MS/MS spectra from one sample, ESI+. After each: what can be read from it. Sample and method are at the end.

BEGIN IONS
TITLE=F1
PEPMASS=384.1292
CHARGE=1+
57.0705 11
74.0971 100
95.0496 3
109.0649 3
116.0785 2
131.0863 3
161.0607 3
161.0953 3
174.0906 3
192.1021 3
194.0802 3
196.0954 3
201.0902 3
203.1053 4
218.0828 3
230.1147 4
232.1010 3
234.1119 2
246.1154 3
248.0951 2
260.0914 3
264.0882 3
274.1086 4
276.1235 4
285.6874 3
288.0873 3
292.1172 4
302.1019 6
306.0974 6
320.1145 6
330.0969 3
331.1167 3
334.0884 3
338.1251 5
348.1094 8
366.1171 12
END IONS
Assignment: Ion C17H22NO9+, likely [M+H]+ of C17H21NO9; structure open. A better scan would help confirm this. Elutes at 142 s.

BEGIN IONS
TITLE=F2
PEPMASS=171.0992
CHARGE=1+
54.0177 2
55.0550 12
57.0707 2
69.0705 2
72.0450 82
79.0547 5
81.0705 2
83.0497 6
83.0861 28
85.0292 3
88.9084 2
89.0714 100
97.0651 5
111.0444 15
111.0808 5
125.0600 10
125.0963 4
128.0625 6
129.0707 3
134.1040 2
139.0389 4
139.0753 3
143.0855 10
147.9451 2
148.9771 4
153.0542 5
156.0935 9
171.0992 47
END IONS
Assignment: Low-mass fragments fit 125.0600 C7H9O2+, 111.0444 C6H7O2+. Elutes at 142 s.

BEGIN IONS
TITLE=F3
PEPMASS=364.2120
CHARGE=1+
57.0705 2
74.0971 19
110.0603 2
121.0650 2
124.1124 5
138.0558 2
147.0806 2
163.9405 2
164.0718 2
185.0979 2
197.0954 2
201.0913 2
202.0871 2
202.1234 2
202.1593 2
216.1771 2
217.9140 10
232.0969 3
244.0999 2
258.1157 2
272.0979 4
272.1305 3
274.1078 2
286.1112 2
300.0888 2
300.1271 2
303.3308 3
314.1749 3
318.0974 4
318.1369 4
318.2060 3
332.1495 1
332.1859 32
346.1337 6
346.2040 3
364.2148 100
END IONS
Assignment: Precursor loses CH4O to 332.1859. Best ion formula, uncertain: C20H30NO5+. Elutes at 143 s.

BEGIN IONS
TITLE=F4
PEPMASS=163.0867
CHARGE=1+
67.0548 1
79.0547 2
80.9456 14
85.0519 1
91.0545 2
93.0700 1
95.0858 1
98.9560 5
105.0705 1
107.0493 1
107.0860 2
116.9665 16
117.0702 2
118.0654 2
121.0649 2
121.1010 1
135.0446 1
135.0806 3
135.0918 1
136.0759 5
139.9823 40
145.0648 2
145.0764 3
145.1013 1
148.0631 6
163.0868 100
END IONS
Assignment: Precursor loses HCN to 136.0759. Best ion formula, uncertain: C9H11N2O+. Elutes at 143 s.

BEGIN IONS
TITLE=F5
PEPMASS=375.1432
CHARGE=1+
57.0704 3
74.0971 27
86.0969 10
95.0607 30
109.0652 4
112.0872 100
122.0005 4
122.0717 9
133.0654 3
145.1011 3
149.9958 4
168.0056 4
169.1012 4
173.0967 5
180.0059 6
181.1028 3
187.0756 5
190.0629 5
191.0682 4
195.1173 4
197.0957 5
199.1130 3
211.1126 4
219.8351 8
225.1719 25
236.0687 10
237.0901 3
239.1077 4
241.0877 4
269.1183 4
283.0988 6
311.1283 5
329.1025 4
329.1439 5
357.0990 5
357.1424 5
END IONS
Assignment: Low-mass fragments fit 122.0717 C6H8N3+, 112.0872 C5H10N3+, 95.0607 C5H7N2+, 86.0969 C5H12N+, 74.0971 C4H12N+. Elutes at 144 s.

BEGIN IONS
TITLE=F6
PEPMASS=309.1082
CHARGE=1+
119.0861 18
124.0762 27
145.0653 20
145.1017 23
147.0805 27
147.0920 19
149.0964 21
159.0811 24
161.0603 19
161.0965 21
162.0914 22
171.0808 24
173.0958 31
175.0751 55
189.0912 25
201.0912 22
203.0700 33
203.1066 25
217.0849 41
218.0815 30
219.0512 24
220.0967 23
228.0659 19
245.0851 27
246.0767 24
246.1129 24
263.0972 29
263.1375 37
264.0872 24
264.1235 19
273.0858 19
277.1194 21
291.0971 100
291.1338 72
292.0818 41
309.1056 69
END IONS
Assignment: Precursor loses NH3 to 292.0818, CH3NO to 264.0872. Ion C14H17N2O6+, likely [M+H]+ of C14H16N2O6; structure open. A better scan would help confirm this. Elutes at 145 s.

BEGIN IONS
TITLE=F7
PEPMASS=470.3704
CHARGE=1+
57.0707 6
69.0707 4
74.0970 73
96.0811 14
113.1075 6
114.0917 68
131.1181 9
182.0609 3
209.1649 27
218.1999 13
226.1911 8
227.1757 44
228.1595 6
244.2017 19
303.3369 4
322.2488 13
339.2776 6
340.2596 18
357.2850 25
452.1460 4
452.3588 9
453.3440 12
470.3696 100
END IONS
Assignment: Best ion formula, uncertain: C24H48N5O4+. Elutes at 146 s.

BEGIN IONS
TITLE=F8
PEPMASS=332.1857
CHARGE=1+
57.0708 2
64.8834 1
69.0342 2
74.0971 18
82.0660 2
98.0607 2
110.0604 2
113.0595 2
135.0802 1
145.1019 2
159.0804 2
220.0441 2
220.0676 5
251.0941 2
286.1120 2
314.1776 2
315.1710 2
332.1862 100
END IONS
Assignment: Best ion formula, uncertain: C19H26NO4+. Elutes at 146 s.

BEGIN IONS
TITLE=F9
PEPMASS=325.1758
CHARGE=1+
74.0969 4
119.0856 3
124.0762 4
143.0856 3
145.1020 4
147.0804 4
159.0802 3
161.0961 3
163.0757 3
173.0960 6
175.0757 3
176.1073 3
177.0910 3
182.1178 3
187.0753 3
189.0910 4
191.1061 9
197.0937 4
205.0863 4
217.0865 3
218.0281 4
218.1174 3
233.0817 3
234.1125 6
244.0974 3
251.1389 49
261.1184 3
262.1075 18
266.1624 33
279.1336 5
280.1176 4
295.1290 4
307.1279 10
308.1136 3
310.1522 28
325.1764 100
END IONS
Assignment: Reads as calcium adduct ion (CaC10H29N4O5+). Elutes at 147 s.

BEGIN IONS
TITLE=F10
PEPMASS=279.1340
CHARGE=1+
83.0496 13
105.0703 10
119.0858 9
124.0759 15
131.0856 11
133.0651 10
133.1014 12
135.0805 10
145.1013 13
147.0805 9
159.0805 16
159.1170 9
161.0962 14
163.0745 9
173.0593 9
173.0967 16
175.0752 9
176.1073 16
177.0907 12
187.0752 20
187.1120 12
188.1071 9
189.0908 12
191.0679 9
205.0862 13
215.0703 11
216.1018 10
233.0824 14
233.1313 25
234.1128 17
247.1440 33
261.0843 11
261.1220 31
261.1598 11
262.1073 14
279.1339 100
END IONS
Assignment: Precursor loses NH3 to 262.1073, CH3NO to 234.1128. Ion C14H19N2O4+, likely [M+H]+ of C14H18N2O4; structure open. A better scan would help confirm this. Elutes at 148 s.
Possible structures for C14H18N2O4 [M+H]+ (probability): C=CCC1(C(C)C#CC(C)O)C(=O)NC(=O)N(C)C1=O (0.10); none of these (0.90)

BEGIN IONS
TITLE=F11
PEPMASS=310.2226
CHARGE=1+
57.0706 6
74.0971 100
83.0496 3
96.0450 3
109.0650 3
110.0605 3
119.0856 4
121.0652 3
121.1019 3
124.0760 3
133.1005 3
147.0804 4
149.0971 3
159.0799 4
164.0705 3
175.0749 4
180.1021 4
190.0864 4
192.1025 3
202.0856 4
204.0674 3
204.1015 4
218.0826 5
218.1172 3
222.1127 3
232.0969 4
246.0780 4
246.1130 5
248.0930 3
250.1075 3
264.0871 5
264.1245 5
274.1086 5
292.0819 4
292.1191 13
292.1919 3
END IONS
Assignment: Best ion formula, uncertain: C14H32NO6+. Elutes at 148 s.

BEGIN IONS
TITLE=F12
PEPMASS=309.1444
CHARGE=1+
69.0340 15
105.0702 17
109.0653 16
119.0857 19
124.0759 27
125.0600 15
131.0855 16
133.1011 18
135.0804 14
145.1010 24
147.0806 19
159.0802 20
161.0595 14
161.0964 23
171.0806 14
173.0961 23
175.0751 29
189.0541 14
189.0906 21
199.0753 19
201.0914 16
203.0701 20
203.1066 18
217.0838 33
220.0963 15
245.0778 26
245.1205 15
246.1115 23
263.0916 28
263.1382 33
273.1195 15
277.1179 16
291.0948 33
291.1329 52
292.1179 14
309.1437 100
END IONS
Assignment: Precursor loses NH3 to 292.1179, CH4O to 277.1179. Composition C15H21N2O5+; not identified further. A better scan would help confirm this. Elutes at 149 s.

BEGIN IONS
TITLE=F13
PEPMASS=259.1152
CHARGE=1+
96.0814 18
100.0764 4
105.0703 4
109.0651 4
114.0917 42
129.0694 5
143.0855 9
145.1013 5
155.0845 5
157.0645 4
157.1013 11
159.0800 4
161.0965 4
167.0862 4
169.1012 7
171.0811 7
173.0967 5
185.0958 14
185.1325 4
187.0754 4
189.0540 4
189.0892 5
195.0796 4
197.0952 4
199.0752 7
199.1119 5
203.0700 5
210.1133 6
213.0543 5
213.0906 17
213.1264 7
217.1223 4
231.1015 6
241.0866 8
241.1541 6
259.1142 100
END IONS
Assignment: Low-mass fragments fit 169.1012 C13H13+, 157.1013 C12H13+, 145.1013 C11H13+, 143.0855 C11H11+, 114.0917 C6H12NO+, 109.0651 C7H9O+, 105.0703 C8H9+, 96.0814 C6H10N+. Elutes at 149 s.

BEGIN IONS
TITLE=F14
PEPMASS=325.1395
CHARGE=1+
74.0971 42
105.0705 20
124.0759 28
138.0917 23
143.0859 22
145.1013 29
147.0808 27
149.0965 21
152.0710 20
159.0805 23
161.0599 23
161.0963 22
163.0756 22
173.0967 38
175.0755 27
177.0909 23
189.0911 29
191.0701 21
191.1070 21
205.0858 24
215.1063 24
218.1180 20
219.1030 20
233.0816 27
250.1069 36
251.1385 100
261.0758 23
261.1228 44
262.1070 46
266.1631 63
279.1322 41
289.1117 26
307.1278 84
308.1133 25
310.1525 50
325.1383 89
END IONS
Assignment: Precursor loses NH3 to 308.1133. Best ion formula, uncertain: C15H21N2O6+. Elutes at 149 s.

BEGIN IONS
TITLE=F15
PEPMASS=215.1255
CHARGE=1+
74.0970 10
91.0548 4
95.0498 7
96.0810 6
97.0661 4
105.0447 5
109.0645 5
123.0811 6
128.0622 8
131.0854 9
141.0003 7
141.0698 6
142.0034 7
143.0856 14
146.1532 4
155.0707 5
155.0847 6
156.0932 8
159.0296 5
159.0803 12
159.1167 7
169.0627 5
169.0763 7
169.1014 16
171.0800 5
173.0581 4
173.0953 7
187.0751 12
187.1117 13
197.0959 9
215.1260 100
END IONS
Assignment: Composition C9H20NaO4+; not identified further. This ion alone may not settle the call. Elutes at 150 s.

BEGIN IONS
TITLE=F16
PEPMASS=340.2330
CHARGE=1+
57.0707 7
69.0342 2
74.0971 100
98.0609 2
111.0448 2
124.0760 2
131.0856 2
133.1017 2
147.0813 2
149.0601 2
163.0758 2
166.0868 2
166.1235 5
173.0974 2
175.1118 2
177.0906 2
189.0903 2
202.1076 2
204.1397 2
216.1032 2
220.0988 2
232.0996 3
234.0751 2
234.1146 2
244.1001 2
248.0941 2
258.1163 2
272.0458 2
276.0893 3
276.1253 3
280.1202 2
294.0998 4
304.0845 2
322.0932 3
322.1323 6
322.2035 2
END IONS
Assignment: Low-mass fragments fit 74.0971 C4H12N+. Formula candidates: C15H34NO7+ 0.44. Elutes at 155 s.

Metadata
Source given for the study: environmental samples
Mass spectrometer: Q Exactive HF
Study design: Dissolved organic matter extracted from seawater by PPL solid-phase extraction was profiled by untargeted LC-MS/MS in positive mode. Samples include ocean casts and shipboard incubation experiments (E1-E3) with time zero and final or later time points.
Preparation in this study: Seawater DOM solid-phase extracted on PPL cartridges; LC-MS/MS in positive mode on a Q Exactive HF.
Sample metadata: method: LC-MS/MS positive mode, Q Exactive HF; extract: PPL solid-phase extraction; setting: incubation experiment E3; material: seawater dissolved organic matter
Title: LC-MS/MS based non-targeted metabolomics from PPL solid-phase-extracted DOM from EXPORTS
